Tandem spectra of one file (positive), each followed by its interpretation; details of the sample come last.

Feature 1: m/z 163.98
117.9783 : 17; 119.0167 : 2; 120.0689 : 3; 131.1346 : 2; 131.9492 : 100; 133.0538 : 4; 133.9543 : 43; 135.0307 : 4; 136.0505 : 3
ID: Likely inorganic or metal-containing ion. A better scan would help confirm this. (p = 0.78). Elutes at 912 s.

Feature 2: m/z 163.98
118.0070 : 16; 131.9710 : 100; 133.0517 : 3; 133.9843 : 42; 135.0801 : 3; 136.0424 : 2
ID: Likely inorganic or metal-containing ion. A better scan would help confirm this. (p = 0.78). Elutes at 913 s.

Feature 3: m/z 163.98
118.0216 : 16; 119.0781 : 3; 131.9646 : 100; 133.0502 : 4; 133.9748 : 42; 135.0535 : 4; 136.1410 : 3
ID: Likely inorganic or metal-containing ion. A better scan would help confirm this. (p = 0.78). Elutes at 914 s.

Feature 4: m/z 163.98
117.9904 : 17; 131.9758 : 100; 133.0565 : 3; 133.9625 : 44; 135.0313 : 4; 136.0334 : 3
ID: Likely inorganic or metal-containing ion. A better scan would help confirm this. (p = 0.78). Elutes at 915 s.

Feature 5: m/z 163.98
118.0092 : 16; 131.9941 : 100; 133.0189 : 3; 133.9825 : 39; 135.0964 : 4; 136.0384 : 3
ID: Likely chromium adduct ion: CrC5H6NO2+. A better scan would help confirm this. (p = 0.69). Elutes at 915 s.

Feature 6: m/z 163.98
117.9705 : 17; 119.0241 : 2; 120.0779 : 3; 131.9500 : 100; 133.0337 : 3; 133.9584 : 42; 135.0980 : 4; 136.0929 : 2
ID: Likely inorganic or metal-containing ion. A better scan would help confirm this. (p = 0.78). Elutes at 916 s.

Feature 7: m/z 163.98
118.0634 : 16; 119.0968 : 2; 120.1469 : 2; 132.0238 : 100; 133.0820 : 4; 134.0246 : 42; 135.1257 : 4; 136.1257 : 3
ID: Likely inorganic or metal-containing ion. A better scan would help confirm this. (p = 0.78). Elutes at 917 s.

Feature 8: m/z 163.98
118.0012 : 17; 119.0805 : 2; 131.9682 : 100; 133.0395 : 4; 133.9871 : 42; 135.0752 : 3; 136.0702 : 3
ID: Likely inorganic or metal-containing ion. A better scan would help confirm this. (p = 0.78). Elutes at 918 s.

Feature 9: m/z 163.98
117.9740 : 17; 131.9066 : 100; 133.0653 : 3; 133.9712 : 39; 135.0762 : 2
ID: Likely inorganic or metal-containing ion. A better scan would help confirm this. (p = 0.78). Elutes at 919 s.

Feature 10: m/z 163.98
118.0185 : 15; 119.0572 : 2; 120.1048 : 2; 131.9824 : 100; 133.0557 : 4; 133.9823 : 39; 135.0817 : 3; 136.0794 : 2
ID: Likely inorganic or metal-containing ion. A better scan would help confirm this. (p = 0.78). Elutes at 920 s.

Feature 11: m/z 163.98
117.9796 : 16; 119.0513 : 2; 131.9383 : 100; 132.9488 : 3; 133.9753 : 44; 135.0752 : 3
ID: Likely inorganic or metal-containing ion. A better scan would help confirm this. (p = 0.78). Elutes at 921 s.

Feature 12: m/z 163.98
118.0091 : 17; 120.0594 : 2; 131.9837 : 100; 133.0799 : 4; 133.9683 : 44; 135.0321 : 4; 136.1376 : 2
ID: Likely inorganic or metal-containing ion. A better scan would help confirm this. (p = 0.78). Elutes at 922 s.

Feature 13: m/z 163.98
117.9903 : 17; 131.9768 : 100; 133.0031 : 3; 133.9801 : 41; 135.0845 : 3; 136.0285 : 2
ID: Likely inorganic or metal-containing ion. A better scan would help confirm this. (p = 0.78). Elutes at 923 s.

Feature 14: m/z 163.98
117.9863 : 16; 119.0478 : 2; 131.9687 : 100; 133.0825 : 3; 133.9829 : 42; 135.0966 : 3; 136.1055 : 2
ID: Likely inorganic or metal-containing ion. A better scan would help confirm this. (p = 0.78). Elutes at 924 s.

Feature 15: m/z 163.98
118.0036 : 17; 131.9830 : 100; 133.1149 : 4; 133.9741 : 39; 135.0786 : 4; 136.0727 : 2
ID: Likely inorganic or metal-containing ion. A better scan would help confirm this. (p = 0.78). Elutes at 925 s.

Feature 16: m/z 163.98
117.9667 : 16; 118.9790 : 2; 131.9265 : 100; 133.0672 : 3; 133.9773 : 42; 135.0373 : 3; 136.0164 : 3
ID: Likely inorganic or metal-containing ion. A better scan would help confirm this. (p = 0.78). Elutes at 926 s.

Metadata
Instrument: LTQ Orbitrap Velos (Thermo Scientific)
Run type: pooled QC
Dataset: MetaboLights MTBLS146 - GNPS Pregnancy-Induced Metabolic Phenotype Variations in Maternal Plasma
